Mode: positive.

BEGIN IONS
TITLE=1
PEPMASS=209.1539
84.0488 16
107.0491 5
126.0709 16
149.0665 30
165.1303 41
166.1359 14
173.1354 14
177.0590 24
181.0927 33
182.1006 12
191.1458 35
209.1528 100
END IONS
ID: Best ion formula, uncertain: C13H21O2+. This scan alone may not settle the call. tR 210 s.

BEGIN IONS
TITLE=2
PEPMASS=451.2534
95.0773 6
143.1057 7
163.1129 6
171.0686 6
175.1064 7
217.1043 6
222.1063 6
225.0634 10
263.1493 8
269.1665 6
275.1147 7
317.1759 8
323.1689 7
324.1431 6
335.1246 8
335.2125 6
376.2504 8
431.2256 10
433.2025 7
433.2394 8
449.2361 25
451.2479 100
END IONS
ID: Ranked ion formulas (unconfirmed): C22H35N4O6+ (score 0.10, explains 81%). tR 213 s.

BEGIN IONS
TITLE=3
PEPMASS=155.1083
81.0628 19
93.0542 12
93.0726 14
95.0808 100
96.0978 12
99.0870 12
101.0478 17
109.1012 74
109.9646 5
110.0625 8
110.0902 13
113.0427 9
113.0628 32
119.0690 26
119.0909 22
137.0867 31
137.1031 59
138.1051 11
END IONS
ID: By mass alone: 109.1012 C8H13+. tR 214 s.

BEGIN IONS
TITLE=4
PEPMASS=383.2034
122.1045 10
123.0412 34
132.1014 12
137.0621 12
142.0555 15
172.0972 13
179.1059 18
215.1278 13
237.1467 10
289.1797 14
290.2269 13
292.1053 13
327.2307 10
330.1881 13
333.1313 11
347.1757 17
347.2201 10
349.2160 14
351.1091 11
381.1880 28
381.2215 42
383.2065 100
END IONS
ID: Losses from the precursor: H2S to 349.2160, C6H10O4 to 237.1467. tR 216 s.

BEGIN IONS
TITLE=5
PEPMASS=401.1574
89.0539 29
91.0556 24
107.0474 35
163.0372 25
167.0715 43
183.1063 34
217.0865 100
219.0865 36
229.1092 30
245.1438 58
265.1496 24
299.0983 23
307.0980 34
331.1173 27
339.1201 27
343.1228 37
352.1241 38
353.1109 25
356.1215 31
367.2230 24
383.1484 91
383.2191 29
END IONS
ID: Losses from the precursor: H2O to 383.1484. Ranked ion formulas (unconfirmed): C21H20F3N4O+ (score 0.88, explains 82%). If right, neutral C21H19F3N4O, [M+H]+. Assuming C21H20F3N4O+: main product ions: 383.1484 C21H18F3N4+, 352.1241 C20H16F2N3O+, 331.1173 C17H14F3N4+, 307.0980 C17H12FN4O+, 299.0983 C17H13F2N2O+, 229.1092 C12H13N4O+, 217.0865 C11H10FN4+, 183.1063 C5H13F2N4O+, 167.0715 C7H8FN4+, 163.0372 C7H6F3O+, 91.0556 C4H8FO+. tR 216 s.

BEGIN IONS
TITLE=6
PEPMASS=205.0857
112.0476 14
117.0667 7
131.0435 16
145.0579 12
159.0875 20
169.0880 14
173.0605 100 C11H9O2+ (loss of CH4O)
174.0616 5
187.1253 8
190.0609 54
192.0728 12
205.0845 72 C12H13O3+ precursor
END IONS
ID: C12H13O3+; most likely C12H12O3 as [M+H]+. No structure assigned. tR 217 s.
Candidates for C12H12O3 [M+H]+, with the chance of each: 7% 1-Naphthalenol, 4,8-dimethoxy-, COc1ccc(O)c2c(OC)cccc12 | 4% methyl (E)-3-(3-formyl-4-methylphenyl)prop-2-enoate, COC(=O)C=Cc1ccc(C)c(C=O)c1 | 89% something else

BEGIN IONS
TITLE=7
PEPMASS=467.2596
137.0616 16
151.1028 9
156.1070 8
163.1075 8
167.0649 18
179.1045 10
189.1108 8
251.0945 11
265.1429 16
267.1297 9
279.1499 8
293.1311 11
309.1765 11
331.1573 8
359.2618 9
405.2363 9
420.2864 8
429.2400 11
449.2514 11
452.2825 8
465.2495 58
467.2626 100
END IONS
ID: Best ion formula, uncertain: C23H40NaO8+. The call may need more than this one scan. tR 218 s.

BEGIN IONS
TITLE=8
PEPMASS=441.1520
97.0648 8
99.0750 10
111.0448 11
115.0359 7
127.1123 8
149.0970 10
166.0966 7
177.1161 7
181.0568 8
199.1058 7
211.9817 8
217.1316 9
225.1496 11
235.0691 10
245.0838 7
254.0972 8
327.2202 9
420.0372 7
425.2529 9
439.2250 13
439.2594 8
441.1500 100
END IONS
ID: Best ion formula, uncertain: C22H26NaO8+. This scan alone may not settle the call. tR 219 s.

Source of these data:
Species: Homo sapiens
Mass spectrometer: maXis
Preparation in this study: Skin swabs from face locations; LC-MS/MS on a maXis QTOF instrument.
This injection: time: day 1, 4 hours after first use; material: facial skin swab; treatment: Colgate facial cleanser
Project: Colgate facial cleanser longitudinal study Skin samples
